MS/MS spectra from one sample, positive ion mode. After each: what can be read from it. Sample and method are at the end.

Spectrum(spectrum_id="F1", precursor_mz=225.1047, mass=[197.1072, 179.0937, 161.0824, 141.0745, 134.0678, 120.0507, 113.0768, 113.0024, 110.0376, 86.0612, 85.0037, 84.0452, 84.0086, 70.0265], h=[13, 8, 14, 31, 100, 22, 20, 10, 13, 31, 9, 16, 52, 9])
No formula scored well. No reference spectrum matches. Retention 1.2 min.

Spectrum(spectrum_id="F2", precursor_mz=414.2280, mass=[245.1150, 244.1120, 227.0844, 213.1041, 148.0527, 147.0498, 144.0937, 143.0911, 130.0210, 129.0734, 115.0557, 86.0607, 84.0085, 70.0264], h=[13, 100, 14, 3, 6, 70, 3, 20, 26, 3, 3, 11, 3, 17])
Likely magnesium adduct ion: MgC18H36N3O4S+. Retention 1.3 min.

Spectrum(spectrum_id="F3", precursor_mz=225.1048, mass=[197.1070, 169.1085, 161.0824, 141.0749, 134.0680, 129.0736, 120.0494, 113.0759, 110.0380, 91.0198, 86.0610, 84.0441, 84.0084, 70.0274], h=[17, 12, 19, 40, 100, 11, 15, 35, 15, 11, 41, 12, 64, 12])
Small ions: 84.0441 C4H6NO+. No formula scored well. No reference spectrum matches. Retention 1.3 min.

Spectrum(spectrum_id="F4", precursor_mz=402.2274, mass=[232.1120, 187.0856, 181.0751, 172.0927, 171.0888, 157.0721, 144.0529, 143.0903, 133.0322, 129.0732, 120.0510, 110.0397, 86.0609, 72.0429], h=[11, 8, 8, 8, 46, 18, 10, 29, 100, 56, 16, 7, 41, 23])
No formula scored well. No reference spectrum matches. Retention 1.3 min.

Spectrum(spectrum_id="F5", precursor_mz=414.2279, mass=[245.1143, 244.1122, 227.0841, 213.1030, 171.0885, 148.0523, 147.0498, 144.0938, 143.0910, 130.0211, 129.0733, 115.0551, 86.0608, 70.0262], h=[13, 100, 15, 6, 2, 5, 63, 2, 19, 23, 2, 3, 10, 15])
Likely magnesium adduct ion: MgC18H36N3O4S+. Retention 1.3 min.

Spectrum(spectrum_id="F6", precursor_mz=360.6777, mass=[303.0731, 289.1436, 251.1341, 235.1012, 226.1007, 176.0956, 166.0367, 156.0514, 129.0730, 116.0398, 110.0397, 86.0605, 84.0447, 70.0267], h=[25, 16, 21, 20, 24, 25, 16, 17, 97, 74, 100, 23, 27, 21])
Small ions: 86.0605 C4H8NO+, 84.0447 C4H6NO+. Possible markers: 84.0447 (glutamate or glutamine fragment). No formula scored well. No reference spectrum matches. Retention 1.3 min.

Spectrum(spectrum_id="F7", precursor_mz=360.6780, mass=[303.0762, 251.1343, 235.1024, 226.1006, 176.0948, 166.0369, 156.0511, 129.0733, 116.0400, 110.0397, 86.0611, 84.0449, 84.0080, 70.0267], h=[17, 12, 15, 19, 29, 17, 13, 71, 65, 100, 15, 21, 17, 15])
Small ions: 84.0449 C4H6NO+, 84.0080 C3H2NO2+. Possible markers: 84.0449 (glutamate or glutamine fragment). No formula scored well. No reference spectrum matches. Retention 1.4 min.

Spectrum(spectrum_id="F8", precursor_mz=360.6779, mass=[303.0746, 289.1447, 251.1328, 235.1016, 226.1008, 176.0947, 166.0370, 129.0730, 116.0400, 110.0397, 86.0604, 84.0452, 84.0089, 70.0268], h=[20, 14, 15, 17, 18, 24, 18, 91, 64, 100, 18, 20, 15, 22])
Small ions: 86.0604 C4H8NO+. No formula scored well. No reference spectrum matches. Retention 1.4 min.

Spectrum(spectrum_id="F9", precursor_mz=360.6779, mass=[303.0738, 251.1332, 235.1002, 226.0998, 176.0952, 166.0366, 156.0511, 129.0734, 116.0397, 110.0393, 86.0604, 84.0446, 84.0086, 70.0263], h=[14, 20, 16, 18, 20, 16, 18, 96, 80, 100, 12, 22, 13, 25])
Small ions: 86.0604 C4H8NO+, 84.0446 C4H6NO+, 84.0086 C3H2NO2+. Possible markers: 84.0446 (glutamate or glutamine fragment). No formula scored well. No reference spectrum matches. Retention 1.4 min.

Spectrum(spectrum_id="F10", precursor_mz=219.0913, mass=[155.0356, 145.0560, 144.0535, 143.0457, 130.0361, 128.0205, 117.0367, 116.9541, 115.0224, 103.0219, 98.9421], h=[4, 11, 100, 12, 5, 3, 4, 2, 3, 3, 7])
Likely inorganic or metal-containing ion. A better scan would help confirm this. Retention 1.7 min.

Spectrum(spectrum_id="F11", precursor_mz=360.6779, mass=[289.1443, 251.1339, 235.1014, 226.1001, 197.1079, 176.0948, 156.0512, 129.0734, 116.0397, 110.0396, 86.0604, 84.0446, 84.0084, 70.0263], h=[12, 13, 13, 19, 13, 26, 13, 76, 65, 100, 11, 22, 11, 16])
Small ions: 86.0604 C4H8NO+, 84.0446 C4H6NO+, 84.0084 C3H2NO2+. Possible markers: 84.0446 (glutamate or glutamine fragment). No formula scored well. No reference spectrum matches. Retention 1.8 min.

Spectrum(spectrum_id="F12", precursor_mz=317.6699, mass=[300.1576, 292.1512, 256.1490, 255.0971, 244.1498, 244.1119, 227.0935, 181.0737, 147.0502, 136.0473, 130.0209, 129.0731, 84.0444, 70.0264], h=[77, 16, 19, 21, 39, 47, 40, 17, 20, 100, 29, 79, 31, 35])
Small ions: 84.0444 C4H6NO+. Possible markers: 84.0444 (glutamate or glutamine fragment). No formula scored well. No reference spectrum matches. Retention 1.8 min.

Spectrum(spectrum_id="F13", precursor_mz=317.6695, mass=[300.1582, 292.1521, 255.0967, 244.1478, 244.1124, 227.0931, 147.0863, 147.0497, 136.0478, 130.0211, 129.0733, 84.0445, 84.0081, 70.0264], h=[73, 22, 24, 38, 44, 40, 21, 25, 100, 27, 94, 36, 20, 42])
Small ions: 84.0445 C4H6NO+, 84.0081 C3H2NO2+. Possible markers: 84.0445 (glutamate or glutamine fragment). No formula scored well. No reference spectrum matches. Retention 1.8 min.

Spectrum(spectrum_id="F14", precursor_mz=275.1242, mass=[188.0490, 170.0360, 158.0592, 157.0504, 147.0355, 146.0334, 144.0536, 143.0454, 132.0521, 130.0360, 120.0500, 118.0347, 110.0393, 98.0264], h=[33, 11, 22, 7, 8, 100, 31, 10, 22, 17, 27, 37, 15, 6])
Small ions: 157.0504 C8H5N4+, 143.0454 C5H7N2O3+. No formula scored well. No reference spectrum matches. Retention 1.8 min.

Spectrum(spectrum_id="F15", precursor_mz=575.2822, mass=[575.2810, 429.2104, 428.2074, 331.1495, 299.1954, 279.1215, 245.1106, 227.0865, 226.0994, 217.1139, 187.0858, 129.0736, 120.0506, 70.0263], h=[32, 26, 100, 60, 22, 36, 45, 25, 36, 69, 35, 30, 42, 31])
No formula scored well. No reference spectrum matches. Retention 1.8 min.

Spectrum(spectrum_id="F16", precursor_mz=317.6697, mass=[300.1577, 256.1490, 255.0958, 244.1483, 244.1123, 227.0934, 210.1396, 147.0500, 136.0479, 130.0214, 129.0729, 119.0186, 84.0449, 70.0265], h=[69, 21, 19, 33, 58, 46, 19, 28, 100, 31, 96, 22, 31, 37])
Small ions: 84.0449 C4H6NO+. Possible markers: 84.0449 (glutamate or glutamine fragment). No formula scored well. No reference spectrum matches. Retention 1.9 min.

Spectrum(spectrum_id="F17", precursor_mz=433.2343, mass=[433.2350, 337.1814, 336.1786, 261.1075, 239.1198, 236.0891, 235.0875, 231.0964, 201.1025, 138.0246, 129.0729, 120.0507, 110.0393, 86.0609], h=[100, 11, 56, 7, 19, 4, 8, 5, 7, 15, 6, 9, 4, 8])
No formula scored well. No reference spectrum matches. Retention 1.9 min.

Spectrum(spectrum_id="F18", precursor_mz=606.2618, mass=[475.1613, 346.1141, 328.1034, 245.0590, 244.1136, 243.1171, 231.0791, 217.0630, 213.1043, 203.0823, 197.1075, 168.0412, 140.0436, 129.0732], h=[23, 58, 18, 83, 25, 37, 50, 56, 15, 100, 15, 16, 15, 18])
Candidate ion formulas, none certain: C31H39F3N3O4S+ (100% of fragment height). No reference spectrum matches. Retention 1.9 min.

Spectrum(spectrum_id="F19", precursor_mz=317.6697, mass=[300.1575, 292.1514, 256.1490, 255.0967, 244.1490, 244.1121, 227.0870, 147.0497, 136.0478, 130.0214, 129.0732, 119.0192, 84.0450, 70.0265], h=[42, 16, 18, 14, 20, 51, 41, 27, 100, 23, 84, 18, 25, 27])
No formula scored well. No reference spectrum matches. Retention 2.0 min.

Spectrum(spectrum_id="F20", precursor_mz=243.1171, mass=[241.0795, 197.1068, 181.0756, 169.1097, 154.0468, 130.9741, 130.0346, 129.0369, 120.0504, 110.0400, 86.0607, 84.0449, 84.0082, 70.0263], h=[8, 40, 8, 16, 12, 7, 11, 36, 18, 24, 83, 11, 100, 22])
Small ions: 84.0449 C4H6NO+, 84.0082 C3H2NO2+. No formula scored well. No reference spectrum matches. Retention 2.0 min.

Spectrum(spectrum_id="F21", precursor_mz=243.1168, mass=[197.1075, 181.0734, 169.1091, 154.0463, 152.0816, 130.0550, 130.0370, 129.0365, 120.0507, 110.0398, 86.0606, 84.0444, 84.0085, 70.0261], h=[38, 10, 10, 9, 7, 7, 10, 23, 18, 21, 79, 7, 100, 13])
Small ions: 84.0444 C4H6NO+, 84.0085 C3H2NO2+. No formula scored well. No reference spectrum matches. Retention 2.0 min.

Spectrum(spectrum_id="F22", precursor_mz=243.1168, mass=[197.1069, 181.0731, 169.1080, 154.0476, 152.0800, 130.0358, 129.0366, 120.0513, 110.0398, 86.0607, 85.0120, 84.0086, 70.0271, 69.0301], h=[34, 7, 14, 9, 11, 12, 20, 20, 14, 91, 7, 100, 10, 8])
Small ions: 84.0086 C3H2NO2+. No formula scored well. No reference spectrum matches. Retention 2.0 min.

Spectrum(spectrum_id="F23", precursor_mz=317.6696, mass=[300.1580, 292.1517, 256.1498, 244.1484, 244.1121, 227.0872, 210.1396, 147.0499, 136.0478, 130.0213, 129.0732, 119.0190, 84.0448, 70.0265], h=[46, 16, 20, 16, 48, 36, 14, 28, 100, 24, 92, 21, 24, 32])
Small ions: 84.0448 C4H6NO+. Possible markers: 84.0448 (glutamate or glutamine fragment). No formula scored well. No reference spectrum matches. Retention 2.0 min.

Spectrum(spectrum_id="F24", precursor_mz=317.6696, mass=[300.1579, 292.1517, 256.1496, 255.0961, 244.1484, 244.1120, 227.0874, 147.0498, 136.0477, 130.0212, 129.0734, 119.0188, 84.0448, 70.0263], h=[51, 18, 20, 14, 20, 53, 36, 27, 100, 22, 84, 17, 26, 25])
Small ions: 84.0448 C4H6NO+. Possible markers: 84.0448 (glutamate or glutamine fragment). No formula scored well. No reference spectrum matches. Retention 2.1 min.

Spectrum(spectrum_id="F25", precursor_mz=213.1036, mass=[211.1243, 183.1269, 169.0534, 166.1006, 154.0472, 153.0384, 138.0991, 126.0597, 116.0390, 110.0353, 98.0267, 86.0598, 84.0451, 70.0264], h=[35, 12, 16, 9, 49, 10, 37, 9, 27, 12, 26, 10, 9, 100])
Small ions: 86.0598 C4H8NO+. No formula scored well. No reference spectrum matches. Retention 2.1 min.

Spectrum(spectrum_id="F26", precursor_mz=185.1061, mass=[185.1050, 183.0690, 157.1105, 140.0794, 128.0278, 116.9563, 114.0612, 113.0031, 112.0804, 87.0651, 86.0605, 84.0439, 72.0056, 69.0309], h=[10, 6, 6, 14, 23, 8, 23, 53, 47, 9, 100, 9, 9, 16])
No formula scored well. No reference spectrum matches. Retention 2.1 min.

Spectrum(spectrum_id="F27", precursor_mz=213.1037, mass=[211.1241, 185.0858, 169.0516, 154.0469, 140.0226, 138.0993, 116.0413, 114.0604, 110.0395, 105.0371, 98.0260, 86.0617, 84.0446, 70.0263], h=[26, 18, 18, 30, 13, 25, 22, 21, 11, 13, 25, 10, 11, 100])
No formula scored well. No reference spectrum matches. Retention 2.2 min.

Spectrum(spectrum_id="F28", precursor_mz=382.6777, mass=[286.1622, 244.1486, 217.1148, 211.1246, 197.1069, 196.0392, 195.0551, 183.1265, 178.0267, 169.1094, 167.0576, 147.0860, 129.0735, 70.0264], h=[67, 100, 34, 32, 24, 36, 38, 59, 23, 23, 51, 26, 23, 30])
No formula scored well. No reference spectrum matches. Retention 2.2 min.

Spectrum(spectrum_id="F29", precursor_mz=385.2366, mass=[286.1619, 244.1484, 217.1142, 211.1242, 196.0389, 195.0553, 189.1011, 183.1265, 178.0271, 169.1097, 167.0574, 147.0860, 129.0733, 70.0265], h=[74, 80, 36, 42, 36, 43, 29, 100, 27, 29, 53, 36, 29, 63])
No formula scored well. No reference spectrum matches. Retention 2.2 min.

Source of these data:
Sample origin: Staphylococcus sp.
MS platform: impact HD
Preparation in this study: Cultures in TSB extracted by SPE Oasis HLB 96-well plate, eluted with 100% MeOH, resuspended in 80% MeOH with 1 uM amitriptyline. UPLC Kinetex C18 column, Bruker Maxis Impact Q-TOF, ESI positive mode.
Setting: human skin isolate
Medium: TSB
Extract: SPE HLB, 100% MeOH elution
Material: culture extract of skin isolate
Project: Human Skin Microbiome Isolates
Keywords: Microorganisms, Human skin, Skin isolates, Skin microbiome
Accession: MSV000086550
